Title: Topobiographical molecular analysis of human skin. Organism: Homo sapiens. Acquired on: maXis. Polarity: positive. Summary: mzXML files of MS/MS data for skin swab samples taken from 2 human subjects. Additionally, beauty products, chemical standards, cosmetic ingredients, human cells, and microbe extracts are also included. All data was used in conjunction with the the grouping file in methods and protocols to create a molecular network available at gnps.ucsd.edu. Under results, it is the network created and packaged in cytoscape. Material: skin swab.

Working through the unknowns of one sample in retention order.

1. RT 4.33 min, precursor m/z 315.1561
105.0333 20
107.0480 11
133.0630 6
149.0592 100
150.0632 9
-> Fragments: 149.0592 C9H9O2+, 105.0333 C7H5O+. Tentative composition C17H24NaO4+.
Candidates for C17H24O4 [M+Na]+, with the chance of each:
  19% 2-octanoyloxyethyl benzoate, CCCCCCCC(=O)OCCOC(=O)c1ccccc1
  5% 2-(2-ethylhexanoyloxy)ethyl benzoate, CCCCC(CC)C(=O)OCCOC(=O)c1ccccc1
  76% none of these

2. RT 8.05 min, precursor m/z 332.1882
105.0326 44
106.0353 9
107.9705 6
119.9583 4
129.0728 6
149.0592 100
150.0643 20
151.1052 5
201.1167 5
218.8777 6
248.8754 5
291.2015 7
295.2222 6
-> Tentative composition C19H26NO4+. A better scan would help confirm this.

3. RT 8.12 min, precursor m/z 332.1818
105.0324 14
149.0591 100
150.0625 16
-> Tentative composition C19H26NO4+. A better scan would help confirm this.

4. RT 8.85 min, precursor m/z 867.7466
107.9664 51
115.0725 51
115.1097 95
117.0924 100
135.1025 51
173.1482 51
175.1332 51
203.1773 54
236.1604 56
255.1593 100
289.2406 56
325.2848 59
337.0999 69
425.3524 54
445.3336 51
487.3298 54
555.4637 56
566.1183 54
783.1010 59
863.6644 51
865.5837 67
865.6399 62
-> Main product ions: 555.4637 C33H63O6+, 325.2848 C24H37+, 255.1593 C14H23O4+, 203.1773 C15H23+, 135.1025 C6H15O3+, 115.1097 C7H15O+. Tentative composition C56H99O6+.
